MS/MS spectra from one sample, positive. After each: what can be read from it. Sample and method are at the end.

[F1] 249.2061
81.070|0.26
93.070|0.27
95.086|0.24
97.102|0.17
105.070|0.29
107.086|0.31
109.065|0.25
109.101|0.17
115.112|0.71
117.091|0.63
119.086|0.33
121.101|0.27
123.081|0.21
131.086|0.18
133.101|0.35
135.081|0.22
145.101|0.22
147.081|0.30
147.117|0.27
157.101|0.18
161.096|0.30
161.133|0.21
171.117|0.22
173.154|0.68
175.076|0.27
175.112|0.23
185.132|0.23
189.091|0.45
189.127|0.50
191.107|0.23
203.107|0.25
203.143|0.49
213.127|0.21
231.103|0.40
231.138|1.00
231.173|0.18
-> Best ion formula, uncertain: C13H29O4+. A better scan would help confirm this. RT = 8.0 min

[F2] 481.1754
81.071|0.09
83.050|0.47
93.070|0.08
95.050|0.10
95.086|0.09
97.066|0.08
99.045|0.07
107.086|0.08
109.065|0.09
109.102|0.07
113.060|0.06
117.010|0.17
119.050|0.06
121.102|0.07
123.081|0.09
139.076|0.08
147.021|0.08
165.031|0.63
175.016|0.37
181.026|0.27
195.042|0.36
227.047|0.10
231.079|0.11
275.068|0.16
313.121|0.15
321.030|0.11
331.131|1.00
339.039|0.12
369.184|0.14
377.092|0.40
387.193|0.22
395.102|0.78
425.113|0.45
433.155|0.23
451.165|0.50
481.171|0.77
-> Small ions: 139.076 C8H11O2+, 113.060 C6H9O2+, 109.102 C8H13+, 109.065 C7H9O+, 107.086 C8H11+, 99.045 C5H7O2+, 97.066 C6H9O+, 95.086 C7H11+, 95.050 C6H7O+, 93.070 C7H9+, 83.050 C5H7O+, 81.071 C6H9+. RT = 8.0 min

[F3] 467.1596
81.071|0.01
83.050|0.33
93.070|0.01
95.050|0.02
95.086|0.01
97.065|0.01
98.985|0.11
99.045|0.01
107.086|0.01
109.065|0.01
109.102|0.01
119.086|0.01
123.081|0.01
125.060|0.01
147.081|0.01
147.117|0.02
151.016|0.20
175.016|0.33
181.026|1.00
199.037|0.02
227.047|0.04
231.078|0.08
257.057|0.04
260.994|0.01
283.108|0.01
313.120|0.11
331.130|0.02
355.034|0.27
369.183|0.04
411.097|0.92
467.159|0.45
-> Best ion formula, uncertain: C19H33O9P2+. Confidence 0.51. RT = 8.1 min.
Peak formulas, by exact mass: 83.050 C5H7O+ | 98.985 H4O4P+ | 151.016 C4H8O4P+ | 175.016 C6H8O4P+ | 181.026 C5H10O5P+ | 227.047 C10H12O4P+ | 231.078 C10H16O4P+ | 313.120 C15H22O5P+ | 411.097 C15H25O9P2+ | 467.159 C19H33O9P2+ precursor

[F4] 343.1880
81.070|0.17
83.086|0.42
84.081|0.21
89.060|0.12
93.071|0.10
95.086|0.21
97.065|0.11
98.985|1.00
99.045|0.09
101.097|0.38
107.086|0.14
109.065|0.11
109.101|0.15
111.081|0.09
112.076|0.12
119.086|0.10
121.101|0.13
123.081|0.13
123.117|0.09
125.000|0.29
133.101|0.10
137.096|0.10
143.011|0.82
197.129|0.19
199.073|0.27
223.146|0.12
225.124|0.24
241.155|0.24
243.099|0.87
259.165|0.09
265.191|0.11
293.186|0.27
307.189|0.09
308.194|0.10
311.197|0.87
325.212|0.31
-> Small ions: 123.117 C9H15+, 119.086 C9H11+, 112.076 C6H10NO+, 111.081 C7H11O+, 109.101 C8H13+, 109.065 C7H9O+, 107.086 C8H11+, 101.097 C6H13O+, 99.045 C5H7O2+, 97.065 C6H9O+, 95.086 C7H11+, 93.071 C7H9+, 89.060 C4H9O2+, 84.081 C5H10N+, 83.086 C6H11+, 81.070 C6H9+. Possible markers: 84.081 (lysine or pipecolate immonium). RT = 8.1 min

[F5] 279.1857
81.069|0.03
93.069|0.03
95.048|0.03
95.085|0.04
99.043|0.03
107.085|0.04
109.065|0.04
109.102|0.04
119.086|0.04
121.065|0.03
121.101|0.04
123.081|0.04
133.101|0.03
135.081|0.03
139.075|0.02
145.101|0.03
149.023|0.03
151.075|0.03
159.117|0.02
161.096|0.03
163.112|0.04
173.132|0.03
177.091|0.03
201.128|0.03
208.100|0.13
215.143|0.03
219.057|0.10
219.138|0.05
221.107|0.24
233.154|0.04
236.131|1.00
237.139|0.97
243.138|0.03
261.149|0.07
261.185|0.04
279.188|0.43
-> C19H23N2+; most likely C19H22N2 as [M+H]+. No structure assigned. Confidence 0.87. RT = 8.1 min.
Peak formulas, by exact mass: 208.100 C14H12N2+• | 236.131 C16H16N2+• | 237.139 C16H17N2+ | 279.188 C19H23N2+ precursor
Structure candidates for C19H22N2 [M+H]+, most likely first: CCN(c1ccc(-c2cc3ccccc3[nH]2)cc1)C(C)C (in silico) (0.10) | not listed (0.90)

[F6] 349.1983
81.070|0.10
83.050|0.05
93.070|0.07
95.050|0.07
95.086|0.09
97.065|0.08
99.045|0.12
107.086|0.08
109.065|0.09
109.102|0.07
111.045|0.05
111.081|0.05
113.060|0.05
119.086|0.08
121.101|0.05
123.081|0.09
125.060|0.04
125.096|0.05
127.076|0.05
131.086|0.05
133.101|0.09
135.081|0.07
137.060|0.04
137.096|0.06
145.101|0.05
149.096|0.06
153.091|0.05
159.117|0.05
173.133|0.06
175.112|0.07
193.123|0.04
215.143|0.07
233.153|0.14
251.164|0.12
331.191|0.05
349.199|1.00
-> C18H30NaO5+; most likely C18H30O5 as [M+Na]+. No structure assigned. Confidence 0.82. RT = 8.1 min.
Peak formulas, by exact mass: 81.070 C6H9+ | 83.050 C5H7O+ | 93.070 C7H9+ | 95.050 C6H7O+ | 95.086 C7H11+ | 97.065 C6H9O+ | 99.045 C5H7O2+ | 107.086 C8H11+ | 109.065 C7H9O+ | 109.102 C8H13+ | 111.045 C6H7O2+ | 111.081 C7H11O+ | 113.060 C6H9O2+ | 119.086 C9H11+ | 125.060 C7H9O2+ | 125.096 C8H13O+ | 127.076 C7H11O2+ | 131.086 C10H11+ | 137.060 C8H9O2+ | 145.101 C11H13+ | 153.091 C9H13O2+ | 159.117 C12H15+ | 173.133 C13H17+ | 175.112 C12H15O+ | 193.123 C12H17O2+ | 215.143 C15H19O+ | 233.153 C15H21O2+ | 251.164 C15H23O3+ | 349.199 C18H30NaO5+ precursor

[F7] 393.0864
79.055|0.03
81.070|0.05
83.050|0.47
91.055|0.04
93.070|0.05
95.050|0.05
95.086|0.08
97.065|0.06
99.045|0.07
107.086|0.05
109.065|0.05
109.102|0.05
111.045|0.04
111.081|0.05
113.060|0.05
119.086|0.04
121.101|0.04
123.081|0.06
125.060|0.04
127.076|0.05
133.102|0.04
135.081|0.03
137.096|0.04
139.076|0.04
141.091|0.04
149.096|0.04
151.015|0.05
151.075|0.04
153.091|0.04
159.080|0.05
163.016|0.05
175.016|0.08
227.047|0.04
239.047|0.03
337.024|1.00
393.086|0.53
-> Small ions: 109.065 C7H9O+, 107.086 C8H11+, 99.045 C5H7O2+, 97.065 C6H9O+, 95.086 C7H11+, 95.050 C6H7O+, 83.050 C5H7O+, 81.070 C6H9+. RT = 8.3 min

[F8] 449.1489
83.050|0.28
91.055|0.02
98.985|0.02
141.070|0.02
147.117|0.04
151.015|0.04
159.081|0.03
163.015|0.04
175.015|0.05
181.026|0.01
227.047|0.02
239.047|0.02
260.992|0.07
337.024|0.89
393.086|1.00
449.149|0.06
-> Best ion formula, uncertain: C19H31O8P2+. RT = 8.3 min

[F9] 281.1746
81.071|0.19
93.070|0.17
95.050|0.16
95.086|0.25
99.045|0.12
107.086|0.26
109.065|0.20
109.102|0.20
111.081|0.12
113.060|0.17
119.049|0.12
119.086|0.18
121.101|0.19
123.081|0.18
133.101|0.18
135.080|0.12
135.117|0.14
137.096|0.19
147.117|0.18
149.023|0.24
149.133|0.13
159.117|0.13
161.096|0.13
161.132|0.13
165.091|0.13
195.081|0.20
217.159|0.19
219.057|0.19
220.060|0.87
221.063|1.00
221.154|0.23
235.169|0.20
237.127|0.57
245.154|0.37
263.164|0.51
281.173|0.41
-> C16H25O4+; most likely C16H24O4 as [M+H]+. No structure assigned. Confidence 0.86. RT = 8.3 min.
Peak formulas, by exact mass: 81.071 C6H9+ | 93.070 C7H9+ | 95.050 C6H7O+ | 95.086 C7H11+ | 99.045 C5H7O2+ | 107.086 C8H11+ | 109.065 C7H9O+ | 109.102 C8H13+ | 111.081 C7H11O+ | 113.060 C6H9O2+ | 119.049 C8H7O+ | 119.086 C9H11+ | 135.117 C10H15+ | 147.117 C11H15+ | 149.023 C8H5O3+ | 149.133 C11H17+ | 159.117 C12H15+ | 161.096 C11H13O+ | 161.132 C12H17+ | 165.091 C10H13O2+ | 217.159 C15H21O+ | 221.154 C14H21O2+ | 245.154 C16H21O2+ | 263.164 C16H23O3+ | 281.173 C16H25O4+ precursor

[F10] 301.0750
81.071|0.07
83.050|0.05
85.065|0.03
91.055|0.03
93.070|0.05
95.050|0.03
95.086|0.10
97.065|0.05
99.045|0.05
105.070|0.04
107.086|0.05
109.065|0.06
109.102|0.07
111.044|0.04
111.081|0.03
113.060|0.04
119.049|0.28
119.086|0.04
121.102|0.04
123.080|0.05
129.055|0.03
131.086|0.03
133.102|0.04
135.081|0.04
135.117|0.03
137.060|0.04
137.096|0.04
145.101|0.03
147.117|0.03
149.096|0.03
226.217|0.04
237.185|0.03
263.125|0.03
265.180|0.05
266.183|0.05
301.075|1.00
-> Best ion formula, uncertain: C18H15NaOP+. Another ion of the same compound would help confirm this. RT = 8.3 min

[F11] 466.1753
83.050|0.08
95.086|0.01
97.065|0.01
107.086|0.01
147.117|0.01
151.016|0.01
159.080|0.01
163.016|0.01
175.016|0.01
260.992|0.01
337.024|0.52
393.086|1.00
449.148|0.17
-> Best ion formula, uncertain: C19H34NO8P2+. Another ion of the same compound would help confirm this. Confidence 0.70. RT = 8.4 min.
Peak formulas, by exact mass: 83.050 C5H7O+ | 393.086 C15H23O8P2+

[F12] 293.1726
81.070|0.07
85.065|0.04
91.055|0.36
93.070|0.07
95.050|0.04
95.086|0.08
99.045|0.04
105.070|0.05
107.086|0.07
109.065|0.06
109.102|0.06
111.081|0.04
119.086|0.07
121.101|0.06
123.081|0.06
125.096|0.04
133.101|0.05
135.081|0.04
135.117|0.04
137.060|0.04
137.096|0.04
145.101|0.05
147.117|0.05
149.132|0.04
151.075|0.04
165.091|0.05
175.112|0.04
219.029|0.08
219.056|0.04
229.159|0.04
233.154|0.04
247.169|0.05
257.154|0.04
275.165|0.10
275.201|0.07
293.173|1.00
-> C15H26NaO4+; most likely C15H26O4 as [M+Na]+. No structure assigned. Confidence 0.85. RT = 8.4 min.
Peak formulas, by exact mass: 81.070 C6H9+ | 85.065 C5H9O+ | 91.055 C7H7+ | 93.070 C7H9+ | 95.050 C6H7O+ | 95.086 C7H11+ | 99.045 C5H7O2+ | 105.070 C8H9+ | 107.086 C8H11+ | 109.065 C7H9O+ | 109.102 C8H13+ | 111.081 C7H11O+ | 119.086 C9H11+ | 125.096 C8H13O+ | 135.117 C10H15+ | 137.060 C8H9O2+ | 145.101 C11H13+ | 147.117 C11H15+ | 149.132 C11H17+ | 151.075 C9H11O2+ | 165.091 C10H13O2+ | 175.112 C12H15O+ | 233.154 C15H21O2+ | 293.173 C15H26NaO4+ precursor

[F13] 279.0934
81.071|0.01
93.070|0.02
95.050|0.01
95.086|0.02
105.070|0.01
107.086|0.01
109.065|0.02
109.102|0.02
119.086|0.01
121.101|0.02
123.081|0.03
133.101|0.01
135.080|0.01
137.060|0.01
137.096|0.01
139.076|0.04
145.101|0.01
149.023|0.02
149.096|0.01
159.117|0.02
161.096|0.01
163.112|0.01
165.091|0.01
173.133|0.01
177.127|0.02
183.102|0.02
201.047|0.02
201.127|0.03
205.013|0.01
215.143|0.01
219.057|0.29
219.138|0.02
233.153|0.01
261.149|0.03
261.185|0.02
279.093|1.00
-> Best ion formula, uncertain: C18H16OP+. A better scan would help confirm this. RT = 8.5 min

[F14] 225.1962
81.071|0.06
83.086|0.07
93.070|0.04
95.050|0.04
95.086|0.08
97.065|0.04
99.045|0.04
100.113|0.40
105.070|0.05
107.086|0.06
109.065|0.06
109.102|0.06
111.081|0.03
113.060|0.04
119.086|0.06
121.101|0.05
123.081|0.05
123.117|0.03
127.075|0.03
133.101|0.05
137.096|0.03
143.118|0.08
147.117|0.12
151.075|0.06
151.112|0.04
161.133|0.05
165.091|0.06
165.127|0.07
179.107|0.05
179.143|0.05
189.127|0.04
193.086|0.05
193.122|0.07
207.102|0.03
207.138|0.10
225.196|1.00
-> [M+H]+ of C13H24N2O; best candidate, uncertain: Dicyclohexylurea, O=C(NC1CCCCC1)NC1CCCCC1. Confidence 0.69. RT = 8.5 min.
Peak formulas, by exact mass: 81.071 C6H9+ | 83.086 C6H11+ | 93.070 C7H9+ | 95.050 C6H7O+ | 95.086 C7H11+ | 97.065 C6H9O+ | 100.113 C6H14N+ | 105.070 C8H9+ | 107.086 C8H11+ | 109.065 C7H9O+ | 109.102 C8H13+ | 111.081 C7H11O+ | 119.086 C9H11+ | 123.117 C9H15+ | 143.118 C7H15N2O+ | 147.117 C11H15+ | 151.112 C10H15O+ | 161.133 C12H17+ | 165.127 C11H17O+ | 179.143 C12H19O+ | 225.196 C13H25N2O+ precursor
Structure candidates for C13H24N2O [M+H]+, most likely first: Dicyclohexylurea, O=C(NC1CCCCC1)NC1CCCCC1 (0.69) | not listed (0.31)

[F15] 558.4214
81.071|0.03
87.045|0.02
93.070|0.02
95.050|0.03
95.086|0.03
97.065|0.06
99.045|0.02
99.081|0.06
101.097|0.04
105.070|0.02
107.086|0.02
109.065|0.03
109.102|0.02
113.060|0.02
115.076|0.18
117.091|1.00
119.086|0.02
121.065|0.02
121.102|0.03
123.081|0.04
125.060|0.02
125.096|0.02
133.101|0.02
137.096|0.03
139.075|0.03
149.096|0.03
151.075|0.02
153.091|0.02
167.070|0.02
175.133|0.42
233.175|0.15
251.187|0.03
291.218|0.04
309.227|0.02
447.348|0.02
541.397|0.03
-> [M+NH4]+ of C27H56O10; best candidate, uncertain: PPG (9), CC(O)COC(C)COC(C)COC(C)COC(C)COC(C)COC(C)COC(C)COC(C)CO. Likely class: Organooxygen compounds. Confidence 0.65. RT = 8.5 min.
Peak formulas, by exact mass: 97.065 C6H9O+ | 99.081 C6H11O+ | 101.097 C6H13O+ | 115.076 C6H11O2+ | 117.091 C6H13O2+ | 175.133 C9H19O3+ | 233.175 C12H25O4+ | 291.218 C15H31O5+
Structure candidates for C27H56O10 [M+NH4]+, most likely first: PPG (9), CC(O)COC(C)COC(C)COC(C)COC(C)COC(C)COC(C)COC(C)COC(C)CO (0.65) | not listed (0.35)

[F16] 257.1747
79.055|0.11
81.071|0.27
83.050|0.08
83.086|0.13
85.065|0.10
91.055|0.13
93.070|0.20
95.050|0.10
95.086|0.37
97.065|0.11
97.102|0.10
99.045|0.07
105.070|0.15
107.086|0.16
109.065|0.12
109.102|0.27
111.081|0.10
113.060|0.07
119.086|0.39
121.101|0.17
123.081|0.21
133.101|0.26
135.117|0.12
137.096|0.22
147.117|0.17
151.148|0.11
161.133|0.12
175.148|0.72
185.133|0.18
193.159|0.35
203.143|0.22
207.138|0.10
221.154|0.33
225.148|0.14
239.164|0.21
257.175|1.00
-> A weak lead: FA 14:2;O2, C14H24O4, [M+H]+. Confidence 0.65. RT = 8.5 min.
Peak formulas, by exact mass: 79.055 C6H7+ | 81.071 C6H9+ | 83.050 C5H7O+ | 83.086 C6H11+ | 85.065 C5H9O+ | 91.055 C7H7+ | 93.070 C7H9+ | 95.050 C6H7O+ | 95.086 C7H11+ | 97.065 C6H9O+ | 97.102 C7H13+ | 99.045 C5H7O2+ | 105.070 C8H9+ | 107.086 C8H11+ | 109.065 C7H9O+ | 109.102 C8H13+ | 111.081 C7H11O+ | 113.060 C6H9O2+ | 119.086 C9H11+ | 135.117 C10H15+ | 147.117 C11H15+ | 151.148 C11H19+ | 161.133 C12H17+ | 175.148 C13H19+ | 185.133 C14H17+ | 193.159 C13H21O+ | 203.143 C14H19O+ | 207.138 C13H19O2+ | 221.154 C14H21O2+ | 225.148 C13H21O3+ | 239.164 C14H23O3+ | 257.175 C14H25O4+ precursor

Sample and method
Study organism: Lingulodinium
Instrument: Q Exactive
Material: sea spray aerosol (PPL extracted)
Setting: coastal pier, red tide bloom
Method: positive mode
Data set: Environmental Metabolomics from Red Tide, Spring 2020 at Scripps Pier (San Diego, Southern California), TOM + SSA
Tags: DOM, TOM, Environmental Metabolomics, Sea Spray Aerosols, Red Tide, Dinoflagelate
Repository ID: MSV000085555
